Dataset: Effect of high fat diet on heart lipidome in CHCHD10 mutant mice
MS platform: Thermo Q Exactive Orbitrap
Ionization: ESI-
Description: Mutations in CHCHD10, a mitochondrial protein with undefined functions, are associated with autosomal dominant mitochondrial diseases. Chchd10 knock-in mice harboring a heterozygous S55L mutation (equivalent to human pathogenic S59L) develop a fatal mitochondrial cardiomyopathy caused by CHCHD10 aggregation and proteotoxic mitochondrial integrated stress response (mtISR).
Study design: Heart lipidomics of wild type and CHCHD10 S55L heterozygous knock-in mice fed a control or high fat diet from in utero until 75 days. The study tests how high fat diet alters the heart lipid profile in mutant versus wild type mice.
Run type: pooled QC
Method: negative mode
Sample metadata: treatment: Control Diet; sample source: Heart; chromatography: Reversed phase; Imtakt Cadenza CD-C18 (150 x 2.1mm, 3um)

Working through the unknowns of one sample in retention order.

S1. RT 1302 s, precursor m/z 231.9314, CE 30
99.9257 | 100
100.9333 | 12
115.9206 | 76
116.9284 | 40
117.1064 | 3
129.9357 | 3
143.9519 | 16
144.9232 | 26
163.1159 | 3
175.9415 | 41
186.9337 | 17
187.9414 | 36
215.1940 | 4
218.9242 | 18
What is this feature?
Reads as inorganic or metal-containing ion. Confidence 0.80.

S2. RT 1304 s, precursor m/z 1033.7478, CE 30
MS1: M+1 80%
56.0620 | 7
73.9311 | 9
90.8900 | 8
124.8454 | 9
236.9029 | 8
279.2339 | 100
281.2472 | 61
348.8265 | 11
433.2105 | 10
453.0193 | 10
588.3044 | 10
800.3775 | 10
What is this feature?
Ion formula probably C60H106O11P-.

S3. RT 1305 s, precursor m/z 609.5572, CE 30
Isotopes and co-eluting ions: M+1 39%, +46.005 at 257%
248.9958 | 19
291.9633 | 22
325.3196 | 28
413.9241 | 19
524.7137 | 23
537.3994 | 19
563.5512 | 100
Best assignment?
Ion formula probably C37H73N2O4-.

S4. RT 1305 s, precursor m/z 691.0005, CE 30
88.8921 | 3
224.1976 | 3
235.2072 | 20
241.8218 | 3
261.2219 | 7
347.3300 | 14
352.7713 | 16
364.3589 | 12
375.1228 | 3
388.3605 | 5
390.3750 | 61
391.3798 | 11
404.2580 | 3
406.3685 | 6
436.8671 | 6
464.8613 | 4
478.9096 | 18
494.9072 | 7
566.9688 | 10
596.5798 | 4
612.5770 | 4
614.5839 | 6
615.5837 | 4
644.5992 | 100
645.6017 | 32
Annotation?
Reads as inorganic or metal-containing ion. This scan alone may not settle the call. Confidence 0.78. The spectrum may be mixed.

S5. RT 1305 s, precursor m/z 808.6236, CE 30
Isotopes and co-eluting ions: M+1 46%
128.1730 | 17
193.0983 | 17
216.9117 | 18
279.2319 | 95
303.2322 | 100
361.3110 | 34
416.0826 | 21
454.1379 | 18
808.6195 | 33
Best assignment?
Ion C47H87NO7P-, likely [M-H]- of C47H88NO7P; structure open. Class: Glycerophospholipids. Confidence 0.90.
Assigned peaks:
  m/z 279.2319 C18H31O2-
  m/z 303.2322 C20H31O2-
  m/z 361.3110 C24H41O2-
  m/z 808.6195 C47H87NO7P- (precursor)

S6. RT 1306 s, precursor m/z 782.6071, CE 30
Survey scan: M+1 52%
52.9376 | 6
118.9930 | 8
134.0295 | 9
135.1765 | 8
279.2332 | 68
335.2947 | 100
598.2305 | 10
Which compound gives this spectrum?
Probably PE O-40:3, C45H86NO7P, as [M-H]-. Confidence 0.72.
Assigned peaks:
  m/z 279.2332 C18H31O2-
  m/z 335.2947 C22H39O2-

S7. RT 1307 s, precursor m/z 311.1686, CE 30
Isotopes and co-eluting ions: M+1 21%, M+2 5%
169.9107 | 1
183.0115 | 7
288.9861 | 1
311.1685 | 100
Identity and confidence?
Ion C17H27O3S-, likely [M-H]- of C17H28O3S; structure open. Confidence 0.84.
Ranked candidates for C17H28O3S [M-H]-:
  0.23 C11-LAS, CCCCCCC(CCCC)c1ccc(S(=O)(=O)O)cc1
  0.09 4-undecan-3-ylbenzenesulfonic acid, CCCCCCCCC(CC)c1ccc(S(=O)(=O)O)cc1
  0.04 4-undecylbenzenesulfonic acid, CCCCCCCCCCCc1ccc(S(=O)(=O)O)cc1
  0.64 not listed
Assigned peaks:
  m/z 183.0115 C8H7O3S-
  m/z 311.1685 C17H27O3S- (precursor)

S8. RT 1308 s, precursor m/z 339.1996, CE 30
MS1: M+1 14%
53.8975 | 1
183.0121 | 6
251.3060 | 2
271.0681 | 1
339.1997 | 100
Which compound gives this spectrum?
Ion formula probably C19H31O3S-. This scan alone may not settle the call. Confidence 0.70.
Assigned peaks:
  m/z 183.0121 C8H7O3S-
  m/z 339.1997 C19H31O3S- (precursor)

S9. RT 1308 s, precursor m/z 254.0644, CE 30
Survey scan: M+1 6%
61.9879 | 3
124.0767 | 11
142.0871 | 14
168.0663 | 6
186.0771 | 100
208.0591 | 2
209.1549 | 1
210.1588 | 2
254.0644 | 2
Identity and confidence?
Formula: undetermined. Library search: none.

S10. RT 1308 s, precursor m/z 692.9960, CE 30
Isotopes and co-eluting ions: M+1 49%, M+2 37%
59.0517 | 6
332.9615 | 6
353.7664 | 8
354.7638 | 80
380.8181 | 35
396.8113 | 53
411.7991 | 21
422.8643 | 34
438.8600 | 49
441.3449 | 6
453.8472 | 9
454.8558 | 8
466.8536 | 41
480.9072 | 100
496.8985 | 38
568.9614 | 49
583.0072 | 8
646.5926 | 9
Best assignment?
Reads as inorganic or metal-containing ion. Confidence 0.80.

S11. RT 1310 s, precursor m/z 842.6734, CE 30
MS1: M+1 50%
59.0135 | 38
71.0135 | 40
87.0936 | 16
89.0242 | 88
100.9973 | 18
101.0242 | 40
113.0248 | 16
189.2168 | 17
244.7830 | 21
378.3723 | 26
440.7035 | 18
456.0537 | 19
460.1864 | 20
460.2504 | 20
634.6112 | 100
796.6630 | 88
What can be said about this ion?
Ion formula C48H92NO10-; adduct and structure open.

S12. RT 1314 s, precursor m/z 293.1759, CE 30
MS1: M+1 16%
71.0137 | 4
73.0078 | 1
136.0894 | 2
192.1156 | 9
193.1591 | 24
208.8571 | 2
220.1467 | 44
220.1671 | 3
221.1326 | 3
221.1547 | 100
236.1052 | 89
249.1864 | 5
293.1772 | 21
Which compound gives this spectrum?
Likely CC(C)(C)C1=CC(O)(CCC(=O)O)C=C(C(C)(C)C)C1=O or a close isomer (C17H26O4, [M-H]-). Class: Prenol lipids. Confidence 0.82.
Ranked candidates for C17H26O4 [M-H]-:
  0.46 CC(C)(C)C1=CC(O)(CCC(=O)O)C=C(C(C)(C)C)C1=O
  0.54 not listed
Assigned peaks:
  m/z 193.1591 C13H21O-
  m/z 220.1467 C14H20O2-•
  m/z 221.1547 C14H21O2- loss of C3H4O2
  m/z 236.1052 C13H16O4-•
  m/z 249.1864 C16H25O2- loss of CO2
  m/z 293.1772 C17H25O4- (precursor)

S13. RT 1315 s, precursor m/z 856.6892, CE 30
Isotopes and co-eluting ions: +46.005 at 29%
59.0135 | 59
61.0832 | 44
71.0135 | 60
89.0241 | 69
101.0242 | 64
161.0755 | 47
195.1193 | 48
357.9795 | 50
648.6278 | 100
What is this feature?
Ion formula probably C49H94NO10-. Confidence 0.59.
Assigned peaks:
  m/z 59.0135 C2H3O2-
  m/z 71.0135 C3H3O2-
  m/z 89.0241 C3H5O3-
  m/z 101.0242 C4H5O3-
  m/z 648.6278 C42H82NO3-

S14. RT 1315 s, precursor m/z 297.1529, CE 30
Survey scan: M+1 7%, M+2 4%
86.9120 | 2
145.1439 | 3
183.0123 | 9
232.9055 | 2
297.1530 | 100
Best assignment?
Ion formula probably C16H25O3S-. Confidence 0.64.
Ranked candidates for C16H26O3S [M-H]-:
  0.11 4-decan-3-ylbenzenesulfonic acid, CCCCCCCC(CC)c1ccc(S(=O)(=O)O)cc1
  0.89 not listed
Assigned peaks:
  m/z 183.0123 C8H7O3S-
  m/z 297.1530 C16H25O3S- (precursor)

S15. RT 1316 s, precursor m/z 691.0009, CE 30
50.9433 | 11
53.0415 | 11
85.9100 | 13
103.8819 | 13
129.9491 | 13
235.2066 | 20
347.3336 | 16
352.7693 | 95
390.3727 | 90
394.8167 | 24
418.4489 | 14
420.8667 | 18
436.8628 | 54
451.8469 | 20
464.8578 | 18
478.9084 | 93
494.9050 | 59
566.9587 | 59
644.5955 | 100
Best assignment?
Reads as inorganic or metal-containing ion. This scan alone may not settle the call. Confidence 0.78. The spectrum may be mixed.

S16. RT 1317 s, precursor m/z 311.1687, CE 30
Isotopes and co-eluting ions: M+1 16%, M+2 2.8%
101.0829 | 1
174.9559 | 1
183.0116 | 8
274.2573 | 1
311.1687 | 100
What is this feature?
Ion C17H27O3S-, likely [M-H]- of C17H28O3S; structure open. Confidence 0.82.
Ranked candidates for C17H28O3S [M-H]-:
  0.30 C11-LAS, CCCCCCC(CCCC)c1ccc(S(=O)(=O)O)cc1
  0.11 4-undecan-3-ylbenzenesulfonic acid, CCCCCCCCC(CC)c1ccc(S(=O)(=O)O)cc1
  0.04 4-undecylbenzenesulfonic acid, CCCCCCCCCCCc1ccc(S(=O)(=O)O)cc1
  0.55 not listed
Assigned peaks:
  m/z 183.0116 C8H7O3S-
  m/z 311.1687 C17H27O3S- (precursor)

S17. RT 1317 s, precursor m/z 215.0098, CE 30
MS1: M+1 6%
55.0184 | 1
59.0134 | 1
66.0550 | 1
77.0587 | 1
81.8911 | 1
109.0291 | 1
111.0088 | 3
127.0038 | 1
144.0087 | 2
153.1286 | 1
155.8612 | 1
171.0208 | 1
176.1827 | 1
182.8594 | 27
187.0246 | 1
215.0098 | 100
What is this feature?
Ion formula probably C10H3N2O4-.

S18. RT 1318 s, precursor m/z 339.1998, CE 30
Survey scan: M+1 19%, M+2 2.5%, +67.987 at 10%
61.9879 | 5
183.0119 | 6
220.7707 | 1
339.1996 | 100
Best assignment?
Ion formula probably C19H31O3S-. This scan alone may not settle the call. Confidence 0.70.
Assigned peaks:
  m/z 183.0119 C8H7O3S-
  m/z 339.1996 C19H31O3S- (precursor)

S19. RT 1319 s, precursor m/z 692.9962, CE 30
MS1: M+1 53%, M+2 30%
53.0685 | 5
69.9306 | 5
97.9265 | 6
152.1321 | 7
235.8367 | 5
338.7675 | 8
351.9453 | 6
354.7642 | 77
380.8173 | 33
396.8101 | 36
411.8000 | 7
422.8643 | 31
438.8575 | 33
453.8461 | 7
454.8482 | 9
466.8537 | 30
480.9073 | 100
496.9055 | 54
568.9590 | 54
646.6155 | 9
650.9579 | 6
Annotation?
Reads as inorganic or metal-containing ion. Confidence 0.80.
